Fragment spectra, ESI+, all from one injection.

dict(Id=1, PrecursorCharge="1+", SelectedIonMz=664.5869, peaks=[(517.4620, 100, "C34H61O3+"), (311.2944, 26, "C20H39O2+"), (496.2689, 22), (309.2784, 20, "C20H37O2+"), (552.3326, 14), (608.3961, 9), (191.1066, 9, "C12H15O2+"), (440.2074, 9), (495.2653, 8), (275.1649, 7, "C17H23O3+"), (439.2028, 6), (384.1442, 5), (383.1400, 5), (229.1593, 5, "C16H21O+"), (619.5305, 4, "C39H71O5+"), (149.0963, 4, "C10H13O+"), (89.0599, 4), (280.2633, 4)])
ID: Tentative composition C41H78NO5+. Confidence 0.63. Retention time: 392 s.

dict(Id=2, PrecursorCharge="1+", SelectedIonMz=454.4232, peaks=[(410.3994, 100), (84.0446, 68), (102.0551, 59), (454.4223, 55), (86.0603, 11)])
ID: Candidate ion formulas, none certain: C28H56NO3+ (score 0.84, explains 85%). Top candidate: [M+H]+ of C28H55NO3. Under C28H56NO3+: fragments: 410.3994 C26H52NO2+, 102.0551 C4H8NO2+, 86.0603 C4H8NO+, 84.0446 C4H6NO+. Retention time: 393 s.

dict(Id=3, PrecursorCharge="1+", SelectedIonMz=664.5914, peaks=[(517.4620, 100, "C34H61O3+"), (311.2937, 24, "C20H39O2+"), (309.2783, 22, "C20H37O2+"), (496.2696, 21), (552.3311, 15), (440.2069, 8), (608.3950, 8), (495.2644, 8), (191.1062, 7, "C12H15O2+"), (149.0963, 6, "C10H13O+"), (384.1447, 6), (439.2034, 6), (383.1406, 6), (89.0599, 5), (275.1642, 5, "C17H23O3+"), (283.1752, 4), (209.1174, 4), (247.1686, 4)])
ID: Tentative composition C41H78NO5+. Confidence 0.63. Retention time: 393 s.

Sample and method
Acquired on: Q-Exactive
Study design: Non-targeted MS/MS profiling of extracts from Amycolatopsis cell cultures, with blank runs included.
Run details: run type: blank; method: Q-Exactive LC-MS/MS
Study: Amycolatopsis Extracts
Tags: Amycolatopsis, LC-MS/MS, extracts
